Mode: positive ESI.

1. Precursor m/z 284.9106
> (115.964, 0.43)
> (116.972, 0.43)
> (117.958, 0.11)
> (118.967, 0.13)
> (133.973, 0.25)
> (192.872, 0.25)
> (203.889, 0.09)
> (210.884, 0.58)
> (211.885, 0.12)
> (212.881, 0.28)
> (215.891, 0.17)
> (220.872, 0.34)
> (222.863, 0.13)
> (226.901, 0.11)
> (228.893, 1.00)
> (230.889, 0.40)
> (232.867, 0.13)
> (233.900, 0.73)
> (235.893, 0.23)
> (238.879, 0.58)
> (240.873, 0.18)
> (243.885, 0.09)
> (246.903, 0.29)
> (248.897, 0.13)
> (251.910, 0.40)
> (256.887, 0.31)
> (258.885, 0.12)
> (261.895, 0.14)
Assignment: Reads as inorganic or metal-containing ion. Confidence 0.80. RT 11.5 min.

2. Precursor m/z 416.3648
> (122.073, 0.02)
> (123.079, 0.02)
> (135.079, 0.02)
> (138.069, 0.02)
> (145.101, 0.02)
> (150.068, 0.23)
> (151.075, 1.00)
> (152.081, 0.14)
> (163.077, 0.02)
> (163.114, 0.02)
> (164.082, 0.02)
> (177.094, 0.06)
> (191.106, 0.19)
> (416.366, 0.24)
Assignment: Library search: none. Candidate ion formulas, none certain: C26H46N3O+ 0.12. RT 10.4 min.

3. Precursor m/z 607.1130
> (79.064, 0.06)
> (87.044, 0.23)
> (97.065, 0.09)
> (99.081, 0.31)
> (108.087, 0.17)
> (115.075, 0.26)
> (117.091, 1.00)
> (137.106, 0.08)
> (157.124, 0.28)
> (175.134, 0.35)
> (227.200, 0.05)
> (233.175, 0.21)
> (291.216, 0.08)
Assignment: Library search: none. No formula scored well. Low-mass fragments fit 157.124 C9H17O2+, 87.044 C4H7O2+. RT 10.7 min.

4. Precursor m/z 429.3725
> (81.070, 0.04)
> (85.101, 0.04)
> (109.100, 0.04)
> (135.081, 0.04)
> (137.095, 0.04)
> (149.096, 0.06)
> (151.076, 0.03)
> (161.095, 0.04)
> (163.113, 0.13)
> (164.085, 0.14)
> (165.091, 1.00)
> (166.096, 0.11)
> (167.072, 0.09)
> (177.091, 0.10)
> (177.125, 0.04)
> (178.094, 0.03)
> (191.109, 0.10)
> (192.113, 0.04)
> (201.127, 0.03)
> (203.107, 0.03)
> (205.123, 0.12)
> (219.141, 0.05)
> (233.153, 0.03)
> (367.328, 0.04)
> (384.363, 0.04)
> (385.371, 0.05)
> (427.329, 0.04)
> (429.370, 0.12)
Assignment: Ion C29H49O2+, likely [M+H]+ of C29H48O2; structure open. Likely class: Prenol lipids. Confidence 0.71. RT 10.6 min.
Candidates for C29H48O2 [M+H]+, with the chance of each: C=C(C)CCCC(C)CCCC(C)CCCC1(C)CCc2c(C)c(O)c(C)c(C)c2O1, p=0.30 | C=C(C)C(CCC(C)CCCC(C)C)CCC1(C)CCc2c(C)c(O)c(C)c(C)c2O1, p=0.03 | none of these, p=0.67
Fragment ions: 429.370 precursor | 205.123 C13H17O2+ | 177.091 C11H13O2+ | 165.091 C10H13O2+ | 163.113 C11H15O+ | 149.096 C10H13O+ | 85.101 C6H13+

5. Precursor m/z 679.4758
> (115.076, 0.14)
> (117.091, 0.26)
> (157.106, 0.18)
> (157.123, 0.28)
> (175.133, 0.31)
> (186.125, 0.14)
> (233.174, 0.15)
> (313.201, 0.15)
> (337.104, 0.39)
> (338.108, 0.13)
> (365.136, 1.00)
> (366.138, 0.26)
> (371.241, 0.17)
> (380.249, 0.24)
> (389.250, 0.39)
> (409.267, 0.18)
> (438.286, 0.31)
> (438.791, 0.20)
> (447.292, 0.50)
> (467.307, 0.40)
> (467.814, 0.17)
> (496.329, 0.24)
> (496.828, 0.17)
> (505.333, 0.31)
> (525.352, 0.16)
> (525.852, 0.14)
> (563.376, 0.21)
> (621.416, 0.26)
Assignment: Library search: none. No formula scored well. Low-mass fragments fit 115.076 C6H11O2+. RT 11.6 min.

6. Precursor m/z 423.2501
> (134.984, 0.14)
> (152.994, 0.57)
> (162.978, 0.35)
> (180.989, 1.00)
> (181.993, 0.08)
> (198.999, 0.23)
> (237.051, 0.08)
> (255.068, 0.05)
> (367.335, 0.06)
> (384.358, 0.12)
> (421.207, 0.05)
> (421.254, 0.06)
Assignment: Tentatively dibutyl 2-dibutoxyphosphorylbutanedioate, CCCCOC(=O)CC(C(=O)OCCCC)P(=O)(OCCCC)OCCCC (C20H39O7P, [M+H]+). A better scan would help confirm this. Confidence 0.58. RT 11.1 min.
Candidates for C20H39O7P [M+H]+, with the chance of each: dibutyl 2-dibutoxyphosphorylbutanedioate, CCCCOC(=O)CC(C(=O)OCCCC)P(=O)(OCCCC)OCCCC, p=0.58 | none of these, p=0.42
Fragment ions: 237.051 C8H14O6P+ | 198.999 C4H8O7P+ | 180.989 C4H6O6P+ | 162.978 C4H4O5P+ | 152.994 C3H6O5P+ | 134.984 C3H4O4P+

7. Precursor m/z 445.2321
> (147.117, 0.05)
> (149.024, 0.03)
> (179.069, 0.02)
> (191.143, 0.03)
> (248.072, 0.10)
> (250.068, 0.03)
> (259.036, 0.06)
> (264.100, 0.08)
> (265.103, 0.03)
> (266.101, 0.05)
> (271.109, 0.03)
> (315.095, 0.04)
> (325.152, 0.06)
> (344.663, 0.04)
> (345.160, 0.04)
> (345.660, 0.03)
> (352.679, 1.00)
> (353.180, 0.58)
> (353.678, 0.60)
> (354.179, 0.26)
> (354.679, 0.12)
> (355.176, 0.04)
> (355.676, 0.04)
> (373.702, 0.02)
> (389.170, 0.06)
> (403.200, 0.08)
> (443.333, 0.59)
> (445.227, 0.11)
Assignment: Best ion formula, uncertain: C20H39NaO7P+. A better scan would help confirm this. Some main peaks are unassigned, so the spectrum may be mixed. RT 11.3 min.

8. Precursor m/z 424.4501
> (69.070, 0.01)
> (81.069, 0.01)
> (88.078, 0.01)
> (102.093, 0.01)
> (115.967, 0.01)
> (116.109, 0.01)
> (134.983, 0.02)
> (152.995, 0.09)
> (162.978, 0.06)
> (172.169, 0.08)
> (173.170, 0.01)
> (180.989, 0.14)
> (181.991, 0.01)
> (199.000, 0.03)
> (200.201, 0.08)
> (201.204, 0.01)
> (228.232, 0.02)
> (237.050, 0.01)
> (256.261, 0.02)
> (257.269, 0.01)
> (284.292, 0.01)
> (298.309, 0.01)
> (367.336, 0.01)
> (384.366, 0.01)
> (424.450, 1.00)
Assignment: The ion is C28H58NO+. A better scan would help confirm this. RT 10.9 min.

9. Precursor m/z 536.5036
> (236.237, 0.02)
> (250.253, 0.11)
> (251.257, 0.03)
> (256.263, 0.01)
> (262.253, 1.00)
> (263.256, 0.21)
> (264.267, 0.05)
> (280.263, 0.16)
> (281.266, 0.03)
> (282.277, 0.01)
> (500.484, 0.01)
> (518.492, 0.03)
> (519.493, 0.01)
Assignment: Tentatively the lipid Cer 34:2;O2 (C34H65NO3, [M+H]+). Confidence 0.54. RT 10.3 min.
Fragment ions: 280.263 C18H34NO+ | 264.267 C18H34N+ | 262.253 C18H32N+ | 250.253 C17H32N+

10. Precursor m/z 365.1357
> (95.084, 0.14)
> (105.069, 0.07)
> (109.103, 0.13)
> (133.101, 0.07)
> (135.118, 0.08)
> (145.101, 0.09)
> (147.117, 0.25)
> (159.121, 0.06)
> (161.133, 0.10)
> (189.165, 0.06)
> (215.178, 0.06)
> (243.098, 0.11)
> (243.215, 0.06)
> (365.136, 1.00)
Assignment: Best ion formula, uncertain: C20H22NaO5+. Confidence 0.71. RT 10.5 min.
Candidates for C20H22O5 [M+Na]+, with the chance of each: Di(propylene glycol) dibenzoate, CC(COCC(C)OC(=O)c1ccccc1)OC(=O)c1ccccc1, p=0.13 | (5-benzoyloxy-3-hydroxy-3-methylpentyl) benzoate, CC(O)(CCOC(=O)c1ccccc1)CCOC(=O)c1ccccc1, p=0.04 | none of these, p=0.83
Fragment ions: 365.136 precursor | 243.098 C13H16NaO3+ | 161.133 C12H17+ | 147.117 C11H15+ | 145.101 C11H13+ | 135.118 C10H15+ | 133.101 C10H13+

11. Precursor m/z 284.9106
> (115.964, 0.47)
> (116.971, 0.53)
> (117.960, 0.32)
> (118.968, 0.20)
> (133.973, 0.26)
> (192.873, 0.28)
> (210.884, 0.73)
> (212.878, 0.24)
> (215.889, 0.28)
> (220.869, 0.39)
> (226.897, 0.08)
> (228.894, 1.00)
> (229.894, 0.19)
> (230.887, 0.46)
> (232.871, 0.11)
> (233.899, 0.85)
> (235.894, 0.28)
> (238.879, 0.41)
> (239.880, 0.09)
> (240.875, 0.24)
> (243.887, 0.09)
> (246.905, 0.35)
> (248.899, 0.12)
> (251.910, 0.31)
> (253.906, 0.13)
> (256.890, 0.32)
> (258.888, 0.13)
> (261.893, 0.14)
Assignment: Reads as inorganic or metal-containing ion. Confidence 0.80. RT 11.0 min.

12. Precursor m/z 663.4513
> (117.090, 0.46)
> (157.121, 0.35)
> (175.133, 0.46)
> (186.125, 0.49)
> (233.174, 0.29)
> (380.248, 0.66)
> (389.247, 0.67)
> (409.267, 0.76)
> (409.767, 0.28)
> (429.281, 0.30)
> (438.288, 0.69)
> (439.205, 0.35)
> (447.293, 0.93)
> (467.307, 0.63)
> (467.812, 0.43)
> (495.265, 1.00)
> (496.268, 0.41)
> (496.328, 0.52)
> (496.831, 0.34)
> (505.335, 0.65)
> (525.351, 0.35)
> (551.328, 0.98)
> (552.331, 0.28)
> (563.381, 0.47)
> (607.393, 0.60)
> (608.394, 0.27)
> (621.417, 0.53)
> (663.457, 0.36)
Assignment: The ion is C42H64O4P+. A better scan would help confirm this. RT 11.3 min.

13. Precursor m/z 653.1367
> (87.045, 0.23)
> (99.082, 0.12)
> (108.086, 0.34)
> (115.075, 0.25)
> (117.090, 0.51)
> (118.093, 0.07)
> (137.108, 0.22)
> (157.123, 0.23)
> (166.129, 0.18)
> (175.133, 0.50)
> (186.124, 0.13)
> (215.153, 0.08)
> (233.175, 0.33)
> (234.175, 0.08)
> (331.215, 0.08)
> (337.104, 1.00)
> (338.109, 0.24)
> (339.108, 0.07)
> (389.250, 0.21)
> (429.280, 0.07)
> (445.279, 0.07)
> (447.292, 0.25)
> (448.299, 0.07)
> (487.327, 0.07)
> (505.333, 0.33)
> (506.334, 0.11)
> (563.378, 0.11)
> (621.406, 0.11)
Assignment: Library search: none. No formula scored well. Low-mass fragments fit 157.123 C9H17O2+, 137.108 C8H13N2+, 99.082 C6H11O+, 87.045 C4H7O2+. RT 11.2 min.

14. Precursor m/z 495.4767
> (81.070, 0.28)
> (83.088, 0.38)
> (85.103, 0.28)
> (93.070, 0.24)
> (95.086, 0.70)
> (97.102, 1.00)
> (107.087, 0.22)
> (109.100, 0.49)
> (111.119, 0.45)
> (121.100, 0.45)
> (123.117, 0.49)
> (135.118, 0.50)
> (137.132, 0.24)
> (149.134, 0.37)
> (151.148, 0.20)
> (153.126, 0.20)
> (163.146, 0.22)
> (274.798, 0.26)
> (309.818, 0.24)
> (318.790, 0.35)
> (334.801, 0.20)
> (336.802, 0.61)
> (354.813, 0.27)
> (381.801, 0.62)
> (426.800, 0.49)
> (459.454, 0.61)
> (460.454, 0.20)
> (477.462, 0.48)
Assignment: Tentatively the lipid FA 32:1;O (C32H62O3, [M+H]+). Confidence 0.56. RT 10.7 min.
Fragment ions: 477.462 C32H61O2+ (H2O lost) | 459.454 C32H59O+ (2 H2O lost) | 163.146 C12H19+ | 153.126 C10H17O+ | 151.148 C11H19+ | 149.134 C11H17+ | 137.132 C10H17+ | 135.118 C10H15+ | 123.117 C9H15+ | 121.100 C9H13+ | 109.100 C8H13+ | 107.087 C8H11+ | 97.102 C7H13+ | 95.086 C7H11+ | 93.070 C7H9+ | 81.070 C6H9+

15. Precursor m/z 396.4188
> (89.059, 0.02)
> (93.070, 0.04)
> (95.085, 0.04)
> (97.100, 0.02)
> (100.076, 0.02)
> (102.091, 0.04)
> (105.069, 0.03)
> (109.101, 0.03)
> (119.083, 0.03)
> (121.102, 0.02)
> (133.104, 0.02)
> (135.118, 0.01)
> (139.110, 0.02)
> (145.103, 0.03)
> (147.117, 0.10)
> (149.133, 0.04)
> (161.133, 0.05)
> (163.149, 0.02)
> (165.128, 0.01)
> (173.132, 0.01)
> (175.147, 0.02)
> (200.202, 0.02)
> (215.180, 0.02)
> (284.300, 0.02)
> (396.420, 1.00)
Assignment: Ion C26H54NO+, likely [M+H]+ of C26H53NO; structure open. RT 11.0 min.

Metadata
Sample origin: Homo sapiens
Instrument: maXis
Preparation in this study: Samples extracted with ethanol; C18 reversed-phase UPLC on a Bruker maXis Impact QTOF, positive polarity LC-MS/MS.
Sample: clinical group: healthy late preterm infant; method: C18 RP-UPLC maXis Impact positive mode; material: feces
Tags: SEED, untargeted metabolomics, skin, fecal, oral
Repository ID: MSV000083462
